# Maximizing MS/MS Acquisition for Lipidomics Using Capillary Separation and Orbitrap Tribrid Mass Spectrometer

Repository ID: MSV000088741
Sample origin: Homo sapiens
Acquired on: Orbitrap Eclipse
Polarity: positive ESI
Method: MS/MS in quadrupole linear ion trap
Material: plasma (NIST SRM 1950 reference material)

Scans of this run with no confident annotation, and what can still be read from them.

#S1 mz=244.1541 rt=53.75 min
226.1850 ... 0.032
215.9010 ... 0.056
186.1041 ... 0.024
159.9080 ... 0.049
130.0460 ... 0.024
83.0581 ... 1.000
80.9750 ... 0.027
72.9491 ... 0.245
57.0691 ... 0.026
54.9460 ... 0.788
Tentative composition C12H22NO4+. A better scan would help confirm this.

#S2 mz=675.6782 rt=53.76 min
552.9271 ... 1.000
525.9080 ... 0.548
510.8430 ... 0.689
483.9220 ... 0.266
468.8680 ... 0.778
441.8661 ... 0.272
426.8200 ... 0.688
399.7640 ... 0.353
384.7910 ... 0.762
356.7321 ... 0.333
Reads as inorganic or metal-containing ion.

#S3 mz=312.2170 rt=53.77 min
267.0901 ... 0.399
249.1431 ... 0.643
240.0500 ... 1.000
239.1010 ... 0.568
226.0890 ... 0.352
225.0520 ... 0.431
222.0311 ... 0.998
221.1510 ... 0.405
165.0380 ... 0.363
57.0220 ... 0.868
Tentative composition C17H30NO4+. Some main peaks are unassigned, so the spectrum may be mixed.

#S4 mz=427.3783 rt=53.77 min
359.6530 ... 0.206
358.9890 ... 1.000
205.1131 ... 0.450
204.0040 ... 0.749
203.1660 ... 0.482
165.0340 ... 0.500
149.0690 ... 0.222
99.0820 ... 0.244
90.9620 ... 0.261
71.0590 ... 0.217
Composition C26H51O4+; not identified further. A better scan would help confirm this. Some main peaks are unassigned, so the spectrum may be mixed.

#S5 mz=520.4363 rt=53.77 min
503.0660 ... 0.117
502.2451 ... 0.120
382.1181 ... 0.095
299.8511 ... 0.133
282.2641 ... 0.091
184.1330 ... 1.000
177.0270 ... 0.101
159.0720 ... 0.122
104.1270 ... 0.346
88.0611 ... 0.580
Tentative composition C32H58NO4+.

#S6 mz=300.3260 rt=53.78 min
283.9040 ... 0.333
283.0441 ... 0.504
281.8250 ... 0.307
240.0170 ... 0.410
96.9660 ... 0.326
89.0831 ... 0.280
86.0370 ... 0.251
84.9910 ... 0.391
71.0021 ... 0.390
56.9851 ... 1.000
Tentative composition C19H42NO+. Some main peaks are unassigned, so the spectrum may be mixed.

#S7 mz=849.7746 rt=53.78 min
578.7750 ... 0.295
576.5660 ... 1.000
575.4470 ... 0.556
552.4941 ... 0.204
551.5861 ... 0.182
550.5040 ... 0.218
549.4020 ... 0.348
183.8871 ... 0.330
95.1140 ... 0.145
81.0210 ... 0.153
Tentative composition C53H102NO6+. The selected precursor is its M+1 isotope peak.

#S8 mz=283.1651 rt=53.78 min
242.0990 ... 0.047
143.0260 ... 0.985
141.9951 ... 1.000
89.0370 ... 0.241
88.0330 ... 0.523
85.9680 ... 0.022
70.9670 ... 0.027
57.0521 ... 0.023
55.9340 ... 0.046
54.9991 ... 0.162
Tentative composition C14H23N2O4+. A better scan would help confirm this. Some main peaks are unassigned, so the spectrum may be mixed.

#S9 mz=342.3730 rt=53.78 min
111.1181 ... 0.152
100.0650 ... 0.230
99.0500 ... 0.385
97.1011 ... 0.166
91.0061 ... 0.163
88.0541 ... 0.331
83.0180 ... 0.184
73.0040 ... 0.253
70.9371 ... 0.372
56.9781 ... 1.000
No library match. No confident formula.

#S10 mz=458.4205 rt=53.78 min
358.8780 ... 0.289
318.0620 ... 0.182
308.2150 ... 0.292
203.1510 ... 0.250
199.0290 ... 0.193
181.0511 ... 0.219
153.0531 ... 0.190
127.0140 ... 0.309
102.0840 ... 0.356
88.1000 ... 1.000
Tentative composition C27H56NO4+. A better scan would help confirm this. Some main peaks are unassigned, so the spectrum may be mixed.

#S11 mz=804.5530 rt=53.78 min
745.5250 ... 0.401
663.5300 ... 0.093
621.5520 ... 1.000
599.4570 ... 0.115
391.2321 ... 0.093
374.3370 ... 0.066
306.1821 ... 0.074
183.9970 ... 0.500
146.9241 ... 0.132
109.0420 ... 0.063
Tentative composition C46H79NO8P+.
Annotated peaks: m/z 599.4570 C38H64O3P+; m/z 306.1821 C14H29NO4P+

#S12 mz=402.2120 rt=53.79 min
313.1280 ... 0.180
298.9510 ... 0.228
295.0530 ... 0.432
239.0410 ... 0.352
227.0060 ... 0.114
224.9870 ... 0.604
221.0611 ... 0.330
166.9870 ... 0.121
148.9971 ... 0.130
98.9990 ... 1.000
Reads as siloxane background ion. A better scan would help confirm this.

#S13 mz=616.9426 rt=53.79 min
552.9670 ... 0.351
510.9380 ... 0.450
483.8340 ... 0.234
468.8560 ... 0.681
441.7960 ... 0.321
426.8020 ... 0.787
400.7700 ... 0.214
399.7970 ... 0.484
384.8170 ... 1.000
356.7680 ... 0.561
Reads as inorganic or metal-containing ion.

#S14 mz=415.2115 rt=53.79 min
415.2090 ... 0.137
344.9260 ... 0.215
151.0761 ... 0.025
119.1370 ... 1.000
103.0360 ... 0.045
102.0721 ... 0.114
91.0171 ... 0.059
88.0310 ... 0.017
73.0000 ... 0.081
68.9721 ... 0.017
Tentative composition C24H31O6+. A better scan would help confirm this. Some main peaks are unassigned, so the spectrum may be mixed.

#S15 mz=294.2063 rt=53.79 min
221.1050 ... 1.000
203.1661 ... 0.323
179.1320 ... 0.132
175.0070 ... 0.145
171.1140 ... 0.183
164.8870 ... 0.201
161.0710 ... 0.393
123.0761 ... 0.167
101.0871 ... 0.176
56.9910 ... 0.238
Likely formula C17H27NO3 ([M+H]+, ion C17H28NO3+).

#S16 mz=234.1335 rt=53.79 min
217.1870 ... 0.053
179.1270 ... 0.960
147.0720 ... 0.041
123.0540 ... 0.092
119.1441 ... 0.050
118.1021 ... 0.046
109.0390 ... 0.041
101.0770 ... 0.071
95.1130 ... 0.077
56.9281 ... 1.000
Tentative composition C10H20NO5+. Some main peaks are unassigned, so the spectrum may be mixed.

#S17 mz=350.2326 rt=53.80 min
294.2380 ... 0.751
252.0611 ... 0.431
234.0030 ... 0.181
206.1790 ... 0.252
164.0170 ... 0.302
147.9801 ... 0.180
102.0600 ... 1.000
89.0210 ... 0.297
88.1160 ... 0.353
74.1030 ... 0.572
Tentative composition C20H32NO4+. Some main peaks are unassigned, so the spectrum may be mixed.

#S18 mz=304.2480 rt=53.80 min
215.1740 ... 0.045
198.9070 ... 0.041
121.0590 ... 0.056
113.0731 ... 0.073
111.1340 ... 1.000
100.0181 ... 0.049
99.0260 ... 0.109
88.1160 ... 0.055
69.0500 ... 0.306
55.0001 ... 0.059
Tentative composition C16H34NO4+. A better scan would help confirm this. Some main peaks are unassigned, so the spectrum may be mixed.

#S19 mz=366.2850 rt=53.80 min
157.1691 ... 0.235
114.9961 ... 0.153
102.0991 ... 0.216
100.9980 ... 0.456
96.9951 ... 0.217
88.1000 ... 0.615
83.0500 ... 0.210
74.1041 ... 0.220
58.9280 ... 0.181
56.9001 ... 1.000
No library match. No confident formula.

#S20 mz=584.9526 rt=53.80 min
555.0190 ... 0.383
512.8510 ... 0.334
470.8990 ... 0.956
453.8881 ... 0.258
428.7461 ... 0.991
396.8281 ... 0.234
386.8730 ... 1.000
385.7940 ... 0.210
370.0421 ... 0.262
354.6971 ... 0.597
Reads as inorganic or metal-containing ion.

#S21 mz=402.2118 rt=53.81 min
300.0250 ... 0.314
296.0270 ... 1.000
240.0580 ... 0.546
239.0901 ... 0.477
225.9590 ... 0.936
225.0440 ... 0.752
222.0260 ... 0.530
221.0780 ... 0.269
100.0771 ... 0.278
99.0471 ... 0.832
Reads as siloxane background ion. A better scan would help confirm this.

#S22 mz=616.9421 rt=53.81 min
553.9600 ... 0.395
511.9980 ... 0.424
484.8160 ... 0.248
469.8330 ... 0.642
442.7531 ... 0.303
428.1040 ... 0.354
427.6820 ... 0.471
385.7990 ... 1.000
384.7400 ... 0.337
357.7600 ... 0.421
Reads as inorganic or metal-containing ion.

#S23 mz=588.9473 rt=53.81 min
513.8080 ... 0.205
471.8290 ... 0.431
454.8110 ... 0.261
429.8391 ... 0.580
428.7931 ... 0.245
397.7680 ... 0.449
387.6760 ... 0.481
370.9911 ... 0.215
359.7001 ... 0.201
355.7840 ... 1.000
Reads as inorganic or metal-containing ion.

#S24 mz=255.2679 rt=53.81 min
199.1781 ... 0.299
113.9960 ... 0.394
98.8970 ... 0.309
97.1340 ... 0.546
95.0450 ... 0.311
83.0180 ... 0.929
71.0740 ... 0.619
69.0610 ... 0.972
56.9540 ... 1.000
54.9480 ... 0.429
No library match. No confident formula.

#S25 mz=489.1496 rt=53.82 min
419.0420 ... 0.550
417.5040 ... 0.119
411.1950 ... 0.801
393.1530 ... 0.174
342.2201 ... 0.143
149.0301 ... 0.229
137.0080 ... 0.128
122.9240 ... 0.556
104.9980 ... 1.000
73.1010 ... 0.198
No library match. No confident formula.

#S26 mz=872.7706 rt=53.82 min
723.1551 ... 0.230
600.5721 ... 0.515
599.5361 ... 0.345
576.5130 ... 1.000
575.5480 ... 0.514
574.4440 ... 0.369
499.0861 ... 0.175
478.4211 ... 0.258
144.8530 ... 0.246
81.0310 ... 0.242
Tentative composition C55H102NO6+.

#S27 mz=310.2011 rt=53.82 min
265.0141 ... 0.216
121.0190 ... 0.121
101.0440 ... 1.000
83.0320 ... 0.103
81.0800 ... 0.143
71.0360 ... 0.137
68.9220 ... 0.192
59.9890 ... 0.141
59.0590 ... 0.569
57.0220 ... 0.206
Tentative composition C17H28NO4+. Some main peaks are unassigned, so the spectrum may be mixed.

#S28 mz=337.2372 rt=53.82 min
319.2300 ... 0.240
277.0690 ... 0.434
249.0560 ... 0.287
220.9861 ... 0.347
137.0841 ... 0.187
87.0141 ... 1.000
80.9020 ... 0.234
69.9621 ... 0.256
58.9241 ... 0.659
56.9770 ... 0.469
Tentative composition C20H33O4+. Some main peaks are unassigned, so the spectrum may be mixed.

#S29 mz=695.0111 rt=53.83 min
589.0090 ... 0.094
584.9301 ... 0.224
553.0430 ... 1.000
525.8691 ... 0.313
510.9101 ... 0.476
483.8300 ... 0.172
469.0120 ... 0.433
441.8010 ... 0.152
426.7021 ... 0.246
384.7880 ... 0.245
Reads as inorganic or metal-containing ion.

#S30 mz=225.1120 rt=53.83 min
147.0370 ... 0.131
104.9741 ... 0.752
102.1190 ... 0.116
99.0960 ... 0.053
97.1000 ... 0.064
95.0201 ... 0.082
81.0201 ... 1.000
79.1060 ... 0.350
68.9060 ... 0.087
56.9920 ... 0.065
Composition C12H17O4+; not identified further. A better scan would help confirm this.

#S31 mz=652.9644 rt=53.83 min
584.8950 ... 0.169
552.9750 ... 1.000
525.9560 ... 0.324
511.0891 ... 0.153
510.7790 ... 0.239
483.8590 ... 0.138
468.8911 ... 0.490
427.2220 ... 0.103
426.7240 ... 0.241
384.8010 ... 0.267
Reads as inorganic or metal-containing ion.

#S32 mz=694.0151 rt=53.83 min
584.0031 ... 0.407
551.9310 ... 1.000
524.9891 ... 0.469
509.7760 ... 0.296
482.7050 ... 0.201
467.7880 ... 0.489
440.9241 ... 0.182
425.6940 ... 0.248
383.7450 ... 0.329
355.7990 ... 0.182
Reads as inorganic or metal-containing ion.

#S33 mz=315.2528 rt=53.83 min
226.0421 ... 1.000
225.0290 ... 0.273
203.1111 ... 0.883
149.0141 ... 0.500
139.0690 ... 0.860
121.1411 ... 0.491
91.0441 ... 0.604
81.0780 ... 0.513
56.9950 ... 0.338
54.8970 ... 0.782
Tentative composition C18H35O4+. A better scan would help confirm this. Some main peaks are unassigned, so the spectrum may be mixed.

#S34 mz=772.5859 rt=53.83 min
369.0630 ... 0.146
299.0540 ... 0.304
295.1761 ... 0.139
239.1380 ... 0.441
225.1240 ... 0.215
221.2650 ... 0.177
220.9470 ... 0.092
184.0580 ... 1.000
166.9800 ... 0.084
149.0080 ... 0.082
Tentative composition C43H83NO8P+.
